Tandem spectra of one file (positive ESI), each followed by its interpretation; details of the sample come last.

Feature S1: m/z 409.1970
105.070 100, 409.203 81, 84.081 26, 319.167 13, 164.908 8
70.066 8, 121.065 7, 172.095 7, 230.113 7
Low-mass fragments fit 121.065 C8H9O+, 105.070 C8H9+, 84.081 C5H10N+, 70.066 C4H8N+. Formula: undetermined. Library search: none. RT = 31 s

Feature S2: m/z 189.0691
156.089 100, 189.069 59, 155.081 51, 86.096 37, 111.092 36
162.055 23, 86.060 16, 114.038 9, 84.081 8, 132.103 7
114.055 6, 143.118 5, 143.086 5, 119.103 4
Precursor loses H2S to 155.081. Fragments: 155.081 C7H11N2O2+, 111.092 C6H11N2+, 86.096 C5H12N+. Best ion formula, uncertain: C7H13N2O2S+. (p = 0.57). RT = 38 s

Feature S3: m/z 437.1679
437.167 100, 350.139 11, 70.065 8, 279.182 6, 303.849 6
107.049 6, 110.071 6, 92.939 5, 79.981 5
Best ion formula, uncertain: C22H26N2NaO6+. A better scan would help confirm this. (p = 0.82). RT = 170 s

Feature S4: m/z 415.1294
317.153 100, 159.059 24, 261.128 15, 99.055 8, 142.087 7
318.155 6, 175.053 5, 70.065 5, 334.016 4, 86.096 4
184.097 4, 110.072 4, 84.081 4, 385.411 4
Precursor loses H3PO4 to 317.153. Fragments: 317.153 C14H25N2O4S+, 159.059 C6H11N2OS+, 142.087 C7H12NO2+, 99.055 C4H7N2O+. [M+H]+ of C14H27N2O8PS; best candidate, uncertain: CCC(=O)SCCNC(=O)CCNC(=O)C(O)C(C)(C)COP(=O)(O)O. Class: Carboxylic acids and derivatives. (p = 0.66). RT = 142 s.
Structure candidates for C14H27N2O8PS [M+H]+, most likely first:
  CCC(=O)SCCNC(=O)CCNC(=O)C(O)C(C)(C)COP(=O)(O)O: 0.66
  something else: 0.34

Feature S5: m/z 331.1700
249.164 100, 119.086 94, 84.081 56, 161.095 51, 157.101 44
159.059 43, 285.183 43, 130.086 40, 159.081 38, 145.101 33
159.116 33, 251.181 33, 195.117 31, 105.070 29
Low-mass fragments fit 159.116 C12H15+, 157.101 C12H13+, 145.101 C11H13+, 130.086 C6H12NO2+, 119.086 C9H11+, 105.070 C8H9+, 84.081 C5H10N+. Formula: undetermined. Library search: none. RT = 172 s

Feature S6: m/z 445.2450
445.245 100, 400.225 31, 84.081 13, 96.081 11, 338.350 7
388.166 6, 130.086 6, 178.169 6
Precursor loses CH3NO to 400.225. Low-mass fragments fit 130.086 C6H12NO2+, 96.081 C6H10N+, 84.081 C5H10N+. Tentative formulas, best first: C26H34N2NaO3+ (77% of fragment height). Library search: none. RT = 135 s

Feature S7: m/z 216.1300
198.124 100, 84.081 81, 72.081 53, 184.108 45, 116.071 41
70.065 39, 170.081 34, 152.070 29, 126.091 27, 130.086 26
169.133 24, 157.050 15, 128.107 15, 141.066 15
Low-mass fragments fit 169.133 C9H17N2O+. Formula: undetermined. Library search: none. RT = 26 s

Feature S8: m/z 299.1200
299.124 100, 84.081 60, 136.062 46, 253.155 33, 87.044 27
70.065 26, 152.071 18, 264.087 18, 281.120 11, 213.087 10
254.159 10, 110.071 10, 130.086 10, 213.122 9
Low-mass fragments fit 136.062 C5H6N5+, 130.086 C6H12NO2+, 87.044 C4H7O2+, 84.081 C5H10N+, 70.065 C4H8N+. Formula: undetermined. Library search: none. RT = 25 s

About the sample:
Sample origin: Mus musculus
MS platform: Q Exactive
Study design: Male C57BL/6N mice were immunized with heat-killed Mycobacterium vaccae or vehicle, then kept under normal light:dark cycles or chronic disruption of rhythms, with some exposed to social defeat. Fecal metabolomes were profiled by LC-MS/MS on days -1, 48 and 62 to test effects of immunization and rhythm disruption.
Social defeat: SD
Treatment: vehicle (borate-buffered saline)
Strain: C57BL/6N
Setting: normal light:dark cycle
Latitude and longitude as deposited: 40.10 N, 107.25 W
Time: day 48
Material: feces
Method: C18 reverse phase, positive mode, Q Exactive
Study: ONR Primary - Stool
Tags: GNPS, stool, sleep, metabolomics
Accession: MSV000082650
